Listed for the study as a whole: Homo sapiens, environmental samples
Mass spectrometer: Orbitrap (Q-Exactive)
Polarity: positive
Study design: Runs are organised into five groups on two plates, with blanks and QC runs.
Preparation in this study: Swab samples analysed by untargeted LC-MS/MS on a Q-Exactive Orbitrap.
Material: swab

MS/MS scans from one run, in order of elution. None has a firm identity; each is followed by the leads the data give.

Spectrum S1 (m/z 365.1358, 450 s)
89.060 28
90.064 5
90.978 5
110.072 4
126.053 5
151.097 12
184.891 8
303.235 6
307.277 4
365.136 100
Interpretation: Tentative composition C20H22NaO5+. A better scan would help confirm this.

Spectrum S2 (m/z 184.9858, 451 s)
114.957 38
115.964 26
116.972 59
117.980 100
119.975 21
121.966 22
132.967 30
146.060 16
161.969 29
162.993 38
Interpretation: Reads as inorganic or metal-containing ion. Confidence 0.80.

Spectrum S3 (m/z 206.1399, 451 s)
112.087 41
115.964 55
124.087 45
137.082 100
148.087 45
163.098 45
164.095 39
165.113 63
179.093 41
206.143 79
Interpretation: Small ions: 165.113 C8H13N4+, 163.098 C8H11N4+, 148.087 C8H10N3+, 137.082 C6H9N4+, 124.087 C6H10N3+, 112.087 C5H10N3+. No confident formula. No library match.

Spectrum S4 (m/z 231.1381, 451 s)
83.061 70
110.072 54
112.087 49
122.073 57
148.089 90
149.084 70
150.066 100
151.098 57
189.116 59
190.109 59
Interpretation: Small ions: 112.087 C5H10N3+, 110.072 C5H8N3+, 83.061 C4H7N2+. Often a marker: 110.072 (histidine immonium); isomers are possible. No confident formula. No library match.

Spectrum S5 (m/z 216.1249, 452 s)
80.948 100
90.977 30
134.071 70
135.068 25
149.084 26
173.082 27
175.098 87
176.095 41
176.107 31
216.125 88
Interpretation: Tentative composition C11H14N5+. A better scan would help confirm this.

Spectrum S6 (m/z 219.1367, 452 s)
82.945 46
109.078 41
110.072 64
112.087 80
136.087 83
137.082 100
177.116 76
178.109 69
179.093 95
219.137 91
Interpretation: Possibly a dimer of the ion at 110.072. Small ions: 137.082 C6H9N4+, 136.087 C7H10N3+, 110.072 C5H8N3+. Often a marker: 110.072 (histidine immonium); isomers are possible. No confident formula. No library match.

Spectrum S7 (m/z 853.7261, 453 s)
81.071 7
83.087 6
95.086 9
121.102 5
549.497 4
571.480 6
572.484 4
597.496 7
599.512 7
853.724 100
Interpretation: Tentative composition C53H98NaO6+. A better scan would help confirm this.

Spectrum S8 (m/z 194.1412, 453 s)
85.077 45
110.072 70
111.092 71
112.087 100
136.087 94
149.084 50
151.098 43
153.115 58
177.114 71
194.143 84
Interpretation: Precursor loses C2H7N to 149.084. Small ions: 136.087 C7H10N3+, 112.087 C5H10N3+, 111.092 C6H11N2+, 110.072 C5H8N3+, 85.077 C4H9N2+. Often a marker: 110.072 (histidine immonium); isomers are possible. No confident formula. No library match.

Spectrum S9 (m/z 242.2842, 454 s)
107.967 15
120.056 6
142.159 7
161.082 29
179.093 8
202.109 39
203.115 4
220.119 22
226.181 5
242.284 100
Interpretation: Tentative composition C16H36N+. Much of the strong signal is not assigned to this ion.

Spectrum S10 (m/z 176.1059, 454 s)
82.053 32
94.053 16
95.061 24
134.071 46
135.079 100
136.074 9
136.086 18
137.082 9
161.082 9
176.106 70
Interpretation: Small ions: 137.082 C6H9N4+, 134.071 C7H8N3+. No confident formula. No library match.

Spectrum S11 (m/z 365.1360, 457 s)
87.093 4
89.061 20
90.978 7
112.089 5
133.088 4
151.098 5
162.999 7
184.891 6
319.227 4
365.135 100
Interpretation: Tentative composition C20H22NaO5+. A better scan would help confirm this.

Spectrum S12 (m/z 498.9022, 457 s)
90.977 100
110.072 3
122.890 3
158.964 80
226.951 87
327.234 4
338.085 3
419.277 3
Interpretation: Probably not a sample metabolite as such: salt cluster ion, C7H3O10F6Na6+. Confidence 0.96.

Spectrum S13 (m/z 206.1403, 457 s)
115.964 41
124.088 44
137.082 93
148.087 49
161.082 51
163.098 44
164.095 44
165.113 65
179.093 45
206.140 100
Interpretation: Tentative composition C10H16N5+. Confidence 0.68.
Peaks:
137.082 C6H9N4+ loss of C4H7N
148.087 C8H10N3+ loss of C2H6N2
161.082 C8H9N4+ loss of C2H7N
163.098 C8H11N4+ loss of C2H5N
165.113 C8H13N4+ loss of C2H3N
206.140 precursor

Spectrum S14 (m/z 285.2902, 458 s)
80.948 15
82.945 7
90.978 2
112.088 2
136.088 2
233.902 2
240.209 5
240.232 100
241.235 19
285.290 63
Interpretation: Tentatively N-[3-(Dimethylamino)propyl]dodecanamide, CCCCCCCCCCCC(=O)NCCCN(C)C or a related isomer (C17H36N2O, [M+H]+). Confidence 0.67.
Peaks:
240.232 C15H30NO+ loss of C2H7N
285.290 precursor
Structure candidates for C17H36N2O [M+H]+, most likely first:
N-[3-(Dimethylamino)propyl]dodecanamide, CCCCCCCCCCCC(=O)NCCCN(C)C: 67%
other: 33%

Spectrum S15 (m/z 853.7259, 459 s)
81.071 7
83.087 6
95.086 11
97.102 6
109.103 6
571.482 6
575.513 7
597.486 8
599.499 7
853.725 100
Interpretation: Tentative composition C53H98NaO6+. A better scan would help confirm this.

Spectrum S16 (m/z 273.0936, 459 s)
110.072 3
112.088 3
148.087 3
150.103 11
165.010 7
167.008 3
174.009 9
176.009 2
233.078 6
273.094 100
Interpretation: No confident formula. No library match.

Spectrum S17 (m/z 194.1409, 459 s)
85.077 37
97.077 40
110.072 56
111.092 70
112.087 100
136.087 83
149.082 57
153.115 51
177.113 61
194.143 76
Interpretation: Precursor loses NH3 to 177.113. Small ions: 149.082 C7H9N4+, 136.087 C7H10N3+, 111.092 C6H11N2+, 97.077 C5H9N2+, 85.077 C4H9N2+. No confident formula. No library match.

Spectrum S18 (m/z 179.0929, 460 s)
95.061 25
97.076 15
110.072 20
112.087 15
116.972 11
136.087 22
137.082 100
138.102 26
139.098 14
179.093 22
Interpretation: Likely formula C8H10N4O ([M+H]+, ion C8H11N4O+). Confidence 0.83.
Peaks:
95.061 C5H7N2+ loss of C3H4N2O
97.076 C5H9N2+ loss of C3H2N2O
110.072 C5H8N3+ loss of C3H3NO
112.087 C5H10N3+ loss of C3HNO
136.087 C7H10N3+ loss of HNCO
137.082 C6H9N4+ loss of C2H2O
179.093 precursor

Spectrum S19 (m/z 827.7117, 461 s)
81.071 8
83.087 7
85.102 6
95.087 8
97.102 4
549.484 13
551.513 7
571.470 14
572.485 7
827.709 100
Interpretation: Tentative composition C53H95O6+. Another ion of the same compound would help confirm this.

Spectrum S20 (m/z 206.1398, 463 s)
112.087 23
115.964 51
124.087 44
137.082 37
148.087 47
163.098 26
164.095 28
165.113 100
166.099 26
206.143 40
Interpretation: Tentative composition C10H16N5+. Confidence 0.68.
Peaks:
112.087 C5H10N3+ loss of C5H6N2
124.087 C6H10N3+ loss of C4H6N2
137.082 C6H9N4+ loss of C4H7N
148.087 C8H10N3+ loss of C2H6N2
163.098 C8H11N4+ loss of C2H5N
165.113 C8H13N4+ loss of C2H3N

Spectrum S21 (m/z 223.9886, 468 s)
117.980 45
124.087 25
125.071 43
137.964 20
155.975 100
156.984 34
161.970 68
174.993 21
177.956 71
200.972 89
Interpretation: Reads as inorganic or metal-containing ion. Confidence 0.80.

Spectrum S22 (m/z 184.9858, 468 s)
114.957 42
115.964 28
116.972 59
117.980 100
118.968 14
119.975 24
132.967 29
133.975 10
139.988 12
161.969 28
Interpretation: Reads as inorganic or metal-containing ion. Confidence 0.80.

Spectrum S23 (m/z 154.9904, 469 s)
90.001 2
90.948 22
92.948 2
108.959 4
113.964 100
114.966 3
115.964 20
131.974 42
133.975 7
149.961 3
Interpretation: Reads as inorganic or metal-containing ion. Confidence 0.80.

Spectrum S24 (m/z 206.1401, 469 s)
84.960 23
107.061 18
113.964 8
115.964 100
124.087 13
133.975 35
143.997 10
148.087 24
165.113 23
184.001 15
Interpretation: Composition C10H16N5+; not identified further. A better scan would help confirm this. Much of the strong signal is not assigned to this ion.

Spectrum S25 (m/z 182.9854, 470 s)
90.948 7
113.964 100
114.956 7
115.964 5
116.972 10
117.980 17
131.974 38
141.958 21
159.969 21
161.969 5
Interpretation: Reads as inorganic or metal-containing ion. Confidence 0.80.

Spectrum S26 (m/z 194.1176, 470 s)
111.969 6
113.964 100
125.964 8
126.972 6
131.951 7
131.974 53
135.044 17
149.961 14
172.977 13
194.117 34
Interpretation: Tentative composition C11H16NO2+. Much of the strong signal is not assigned to this ion.

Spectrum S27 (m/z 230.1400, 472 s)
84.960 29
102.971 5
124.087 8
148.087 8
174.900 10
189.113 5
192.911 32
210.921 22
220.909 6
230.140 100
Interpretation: Tentative composition C12H16N5+.

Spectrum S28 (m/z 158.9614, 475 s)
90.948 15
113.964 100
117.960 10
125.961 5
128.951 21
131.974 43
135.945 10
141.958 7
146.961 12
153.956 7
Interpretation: Reads as inorganic or metal-containing ion. Confidence 0.80.

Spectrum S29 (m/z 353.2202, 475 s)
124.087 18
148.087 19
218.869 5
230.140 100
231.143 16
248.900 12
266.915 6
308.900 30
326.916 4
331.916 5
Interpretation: Probably not a sample metabolite as such: magnesium adduct ion, MgC13H35N3O4S+. Confidence 0.71.

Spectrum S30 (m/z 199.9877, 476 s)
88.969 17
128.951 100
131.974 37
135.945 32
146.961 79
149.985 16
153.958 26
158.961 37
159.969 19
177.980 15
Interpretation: Reads as inorganic or metal-containing ion. Confidence 0.80.
